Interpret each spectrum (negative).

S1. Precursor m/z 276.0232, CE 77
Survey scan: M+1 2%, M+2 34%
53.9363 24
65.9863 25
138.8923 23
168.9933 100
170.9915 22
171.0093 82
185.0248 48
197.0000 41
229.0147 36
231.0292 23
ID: Ranked ion formulas (unconfirmed): C14H8ClFNO2- (score 0.12, explains 42%). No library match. Eluted at 11.1 min.

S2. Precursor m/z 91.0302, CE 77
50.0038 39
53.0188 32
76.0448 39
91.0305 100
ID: Ion formula probably C5H3N2-. Eluted at 12.7 min.

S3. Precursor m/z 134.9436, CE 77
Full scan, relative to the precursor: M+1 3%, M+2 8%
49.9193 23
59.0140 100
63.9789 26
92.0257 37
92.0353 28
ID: No confident formula. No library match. Eluted at 8.1 min.

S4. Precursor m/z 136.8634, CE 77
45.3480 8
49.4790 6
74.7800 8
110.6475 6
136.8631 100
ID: Likely inorganic or metal-containing ion. A better scan would help confirm this. Estimated probability 0.78. The spectrum may be mixed. Eluted at 10.0 min.

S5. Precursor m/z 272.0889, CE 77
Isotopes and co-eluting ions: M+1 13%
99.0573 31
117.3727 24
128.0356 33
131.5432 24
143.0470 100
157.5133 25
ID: Ion formula C10H14N3O6-; adduct and structure open. Class: Carboxylic acids and derivatives. Estimated probability 0.99. Eluted at 11.3 min.
Annotated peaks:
- 99.0573 C4H7N2O- loss of C6H7NO5
- 128.0356 C5H6NO3- loss of C5H8N2O3
- 143.0470 C5H7N2O3- loss of C5H7NO3

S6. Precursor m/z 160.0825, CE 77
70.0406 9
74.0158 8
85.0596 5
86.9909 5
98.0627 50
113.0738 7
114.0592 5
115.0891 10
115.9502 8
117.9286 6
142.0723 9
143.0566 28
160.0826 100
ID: Precursor loses NH3 to 143.0566, H2O to 142.0723. No confident formula. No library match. Eluted at 11.3 min.

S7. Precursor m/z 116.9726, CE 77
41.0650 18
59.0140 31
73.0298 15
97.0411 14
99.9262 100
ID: No confident formula. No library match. The spectrum may be mixed. Eluted at 10.0 min.

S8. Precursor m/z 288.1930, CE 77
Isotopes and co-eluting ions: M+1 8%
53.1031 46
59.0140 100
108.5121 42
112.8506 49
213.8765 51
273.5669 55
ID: Ion formula probably C13H26N3O4-. A better scan would help confirm this. Much of the strong signal is not assigned to this ion. Eluted at 6.7 min.

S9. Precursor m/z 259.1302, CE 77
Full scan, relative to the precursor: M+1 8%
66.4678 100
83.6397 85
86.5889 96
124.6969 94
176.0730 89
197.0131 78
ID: Ion formula probably C11H19N2O5-. A better scan would help confirm this. Much of the strong signal is not assigned to this ion. Eluted at 10.3 min.

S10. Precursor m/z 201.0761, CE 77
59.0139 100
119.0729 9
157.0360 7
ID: Ion formula probably C9H13O5-. Estimated probability 0.60. The spectrum may be mixed. Eluted at 7.2 min.
Annotated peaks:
- 59.0139 C2H3O2- loss of C7H10O3

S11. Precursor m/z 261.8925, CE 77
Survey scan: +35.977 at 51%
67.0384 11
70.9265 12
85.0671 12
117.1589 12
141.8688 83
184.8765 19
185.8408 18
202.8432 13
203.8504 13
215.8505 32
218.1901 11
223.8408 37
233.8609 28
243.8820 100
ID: Likely inorganic or metal-containing ion. Estimated probability 0.80. Eluted at 7.3 min.

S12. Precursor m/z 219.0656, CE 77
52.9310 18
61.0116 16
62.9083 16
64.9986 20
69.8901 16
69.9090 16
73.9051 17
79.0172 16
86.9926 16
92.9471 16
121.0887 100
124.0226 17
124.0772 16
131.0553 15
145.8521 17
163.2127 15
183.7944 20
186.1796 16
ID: Precursor loses H3PO4 to 121.0887. No confident formula. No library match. Eluted at 7.0 min.

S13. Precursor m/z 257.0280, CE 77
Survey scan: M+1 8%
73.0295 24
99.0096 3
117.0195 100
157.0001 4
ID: No confident formula. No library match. Eluted at 12.0 min.

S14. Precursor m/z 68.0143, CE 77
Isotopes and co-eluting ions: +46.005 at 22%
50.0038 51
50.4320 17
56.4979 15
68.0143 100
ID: Ion formula probably C3H2NO-. A better scan would help confirm this. Estimated probability 0.83. Eluted at 12.7 min.
Annotated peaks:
- 50.0038 C3N- loss of H2O
- 68.0143 precursor

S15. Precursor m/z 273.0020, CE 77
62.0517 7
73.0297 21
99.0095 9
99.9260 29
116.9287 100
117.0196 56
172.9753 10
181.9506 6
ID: No confident formula. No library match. The spectrum may be mixed. Eluted at 12.0 min.

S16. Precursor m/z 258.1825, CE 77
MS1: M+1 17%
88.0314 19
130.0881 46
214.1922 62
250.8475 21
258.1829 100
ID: [M-H]- of C12H25N3O3; a weak lead is H-Lys-Leu-OH, CC(C)CC(NC(=O)C(N)CCCCN)C(=O)O or something close to it. Class: Carboxylic acids and derivatives. Estimated probability 0.54. Eluted at 9.3 min.
Annotated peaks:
- 88.0314 C7H4-•
- 130.0881 C6H12NO2- loss of C6H12N2O
- 214.1922 C11H24N3O- loss of CO2
- 258.1829 precursor
Structure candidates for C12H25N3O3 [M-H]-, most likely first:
- H-Lys-Leu-OH, CC(C)CC(NC(=O)C(N)CCCCN)C(=O)O (40%)
- Lysyl-Isoleucine, CCC(C)C(NC(=O)C(N)CCCCN)C(=O)O (8%)
- CCNCCCNC(=O)NC(C(=O)O)C(C)CC (4%)
- other (48%)

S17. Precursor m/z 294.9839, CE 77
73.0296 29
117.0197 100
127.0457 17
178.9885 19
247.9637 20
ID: No confident formula. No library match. Eluted at 12.0 min.

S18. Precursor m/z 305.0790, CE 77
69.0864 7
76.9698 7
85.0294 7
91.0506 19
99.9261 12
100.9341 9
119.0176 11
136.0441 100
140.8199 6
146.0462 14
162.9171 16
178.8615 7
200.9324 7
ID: No confident formula. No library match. Eluted at 11.6 min.

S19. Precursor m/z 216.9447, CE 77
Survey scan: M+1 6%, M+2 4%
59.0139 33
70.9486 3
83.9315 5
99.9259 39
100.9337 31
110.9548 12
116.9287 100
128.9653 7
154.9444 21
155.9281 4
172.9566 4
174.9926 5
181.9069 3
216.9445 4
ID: Likely inorganic or metal-containing ion. Estimated probability 0.80. Eluted at 12.0 min.

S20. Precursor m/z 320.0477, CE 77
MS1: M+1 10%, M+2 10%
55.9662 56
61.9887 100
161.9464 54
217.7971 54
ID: Likely inorganic or metal-containing ion. Estimated probability 0.65. Eluted at 9.8 min.

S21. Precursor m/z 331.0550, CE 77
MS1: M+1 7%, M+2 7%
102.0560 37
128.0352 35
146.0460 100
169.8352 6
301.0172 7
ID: Ranked ion formulas (unconfirmed): C8H16N2O10P- (score 0.58, explains 82%). Top candidate: [M-H]- of C8H17N2O10P. If C8H16N2O10P-: main product ions: 146.0460 C5H8NO4-, 128.0352 C5H6NO3-, 102.0560 C4H8NO2-. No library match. Eluted at 11.5 min.

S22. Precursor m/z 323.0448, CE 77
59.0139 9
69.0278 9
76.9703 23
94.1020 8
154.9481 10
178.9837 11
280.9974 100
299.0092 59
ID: Precursor loses C3H6 to 280.9974. No confident formula. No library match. Eluted at 9.3 min.

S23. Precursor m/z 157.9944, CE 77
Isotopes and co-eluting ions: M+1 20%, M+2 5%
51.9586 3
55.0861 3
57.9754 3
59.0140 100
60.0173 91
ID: Precursor loses H3PO4 to 60.0173. No confident formula. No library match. Eluted at 8.1 min.

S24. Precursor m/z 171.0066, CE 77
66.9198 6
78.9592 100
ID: Likely formula C3H9O6P ([M-H]-, ion C3H8O6P-). A better scan would help confirm this. Estimated probability 0.92. Eluted at 12.0 min.
Annotated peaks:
- 78.9592 O3P- loss of C3H8O3
Structure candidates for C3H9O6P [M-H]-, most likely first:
- Glycerol 3-phosphate, O=P(O)(O)OCC(O)CO (37%)
- Glycerol 2-phosphate, O=P(O)(O)OC(CO)CO (18%)
- 1,1-dihydroxypropan-2-yl dihydrogen phosphate, CC(OP(=O)(O)O)C(O)O (4%)
- other (41%)

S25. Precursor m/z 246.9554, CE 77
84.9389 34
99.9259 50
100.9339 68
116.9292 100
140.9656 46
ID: Likely inorganic or metal-containing ion. Estimated probability 0.80. Eluted at 12.5 min.

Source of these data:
Source: Escherichia coli
Instrument: Thermo Orbitrap Exploris 240
Dose: 4x MIC
Time: 0 h
Material: bacterial cell pellet
Strain: clinical isolate
Project: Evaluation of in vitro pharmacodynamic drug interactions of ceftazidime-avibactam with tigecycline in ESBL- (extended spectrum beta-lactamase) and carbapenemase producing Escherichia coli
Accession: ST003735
